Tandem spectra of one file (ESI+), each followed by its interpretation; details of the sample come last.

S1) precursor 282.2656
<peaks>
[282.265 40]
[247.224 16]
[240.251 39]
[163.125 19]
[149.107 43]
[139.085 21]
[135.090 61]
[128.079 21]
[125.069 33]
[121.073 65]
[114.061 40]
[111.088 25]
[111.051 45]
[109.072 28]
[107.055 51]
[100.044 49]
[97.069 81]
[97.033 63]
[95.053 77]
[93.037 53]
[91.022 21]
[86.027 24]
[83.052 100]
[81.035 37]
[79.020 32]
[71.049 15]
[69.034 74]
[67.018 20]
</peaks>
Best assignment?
Fragments with one fitting formula: 71.049 C4H7O+, 69.034 C4H5O+, 67.018 C4H3O+. Retention time: 358 s.

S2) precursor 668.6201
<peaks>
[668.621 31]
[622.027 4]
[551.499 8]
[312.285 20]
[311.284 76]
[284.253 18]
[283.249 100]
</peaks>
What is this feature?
Best ion formula, uncertain: C41H82NO5+. This scan alone may not settle the call. Retention time: 387 s.

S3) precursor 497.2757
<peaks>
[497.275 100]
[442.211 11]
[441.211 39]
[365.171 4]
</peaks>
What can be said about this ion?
Best ion formula, uncertain: C27H37N4O5+. This scan alone may not settle the call. Retention time: 352 s.

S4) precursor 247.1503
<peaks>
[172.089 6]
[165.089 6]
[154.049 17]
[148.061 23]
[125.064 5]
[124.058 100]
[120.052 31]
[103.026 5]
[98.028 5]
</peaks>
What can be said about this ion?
No annotation. Retention time: 356 s.

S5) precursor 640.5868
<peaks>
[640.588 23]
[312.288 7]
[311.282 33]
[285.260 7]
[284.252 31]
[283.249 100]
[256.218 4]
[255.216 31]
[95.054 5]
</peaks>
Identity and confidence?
Best ion formula, uncertain: C39H78NO5+. Retention time: 390 s.

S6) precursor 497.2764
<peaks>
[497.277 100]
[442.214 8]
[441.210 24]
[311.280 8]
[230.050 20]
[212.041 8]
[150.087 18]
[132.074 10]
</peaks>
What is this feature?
Best ion formula, uncertain: C27H37N4O5+. This scan alone may not settle the call. Retention time: 347 s.

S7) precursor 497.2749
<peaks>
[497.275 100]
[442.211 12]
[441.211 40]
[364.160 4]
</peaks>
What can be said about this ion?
Best ion formula, uncertain: C27H37N4O5+. This scan alone may not settle the call. Retention time: 349 s.

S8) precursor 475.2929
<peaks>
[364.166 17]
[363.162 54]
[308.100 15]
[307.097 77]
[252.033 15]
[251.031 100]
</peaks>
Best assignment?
Best ion formula, uncertain: C26H35N8O+. This ion alone may not settle the call. Much of the strong signal is not assigned to this ion. Retention time: 342 s.

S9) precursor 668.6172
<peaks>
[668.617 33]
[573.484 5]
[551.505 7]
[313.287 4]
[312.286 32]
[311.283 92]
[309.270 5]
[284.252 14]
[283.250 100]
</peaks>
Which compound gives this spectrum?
Best ion formula, uncertain: C41H82NO5+. This scan alone may not settle the call. Confidence 0.69. Retention time: 390 s.
Peaks: 551.505 C35H67O4+; 668.617 C41H82NO5+ precursor

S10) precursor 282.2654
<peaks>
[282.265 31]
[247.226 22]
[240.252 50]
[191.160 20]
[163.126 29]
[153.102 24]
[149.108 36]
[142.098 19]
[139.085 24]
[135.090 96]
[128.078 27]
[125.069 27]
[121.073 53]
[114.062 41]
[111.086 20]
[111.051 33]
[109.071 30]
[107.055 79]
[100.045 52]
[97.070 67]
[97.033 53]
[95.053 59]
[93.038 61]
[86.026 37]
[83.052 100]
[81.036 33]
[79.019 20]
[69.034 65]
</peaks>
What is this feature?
Fragments with one fitting formula: 69.034 C4H5O+. Retention time: 357 s.

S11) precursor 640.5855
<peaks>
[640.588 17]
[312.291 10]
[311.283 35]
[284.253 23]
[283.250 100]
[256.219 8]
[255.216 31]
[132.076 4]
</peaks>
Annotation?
Best ion formula, uncertain: C39H78NO5+. Confidence 0.69. Retention time: 388 s.

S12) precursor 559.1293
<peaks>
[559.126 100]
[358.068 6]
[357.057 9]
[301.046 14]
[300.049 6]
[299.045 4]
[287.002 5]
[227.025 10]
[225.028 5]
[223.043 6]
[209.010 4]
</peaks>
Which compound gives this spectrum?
Best ion formula, uncertain: C26H25ClN6NaO3S+. This scan alone may not settle the call. Confidence 0.69. Retention time: 374 s.
Ranked candidates for C26H25ClN6O3S [M+Na]+: 8% N#CCCN(C1CCCC1)S(=O)(=O)c1ccc(Nc2ncc3c(n2)-c2ccc(Cl)cc2NC(=O)C3)cc1; 3% [C-]#[N+]CCN(C1CCCC1)S(=O)(=O)c1ccc(Nc2ncc3c(n2)-c2ccc(Cl)cc2NC(=O)C3)cc1; 89% other

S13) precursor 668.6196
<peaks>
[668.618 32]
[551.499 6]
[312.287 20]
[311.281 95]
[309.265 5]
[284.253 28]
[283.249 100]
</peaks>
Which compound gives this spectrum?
Best ion formula, uncertain: C41H82NO5+. This scan alone may not settle the call. Retention time: 392 s.

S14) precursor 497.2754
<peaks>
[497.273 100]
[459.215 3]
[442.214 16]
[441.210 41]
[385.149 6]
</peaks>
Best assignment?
Best ion formula, uncertain: C27H37N4O5+. This scan alone may not settle the call. Retention time: 351 s.

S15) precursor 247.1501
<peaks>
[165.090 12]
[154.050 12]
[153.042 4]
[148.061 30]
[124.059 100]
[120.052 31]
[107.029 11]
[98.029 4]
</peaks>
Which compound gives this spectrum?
Not annotated. Retention time: 365 s.

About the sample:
Study organism: Skin microbe isolates
Acquired on: impact HD
Setting: human skin isolate
Material: culture extract of skin isolate
Medium: TSB
Extract: SPE HLB, 100% MeOH elution
Study: Human Skin Microbiome Isolates
Tags: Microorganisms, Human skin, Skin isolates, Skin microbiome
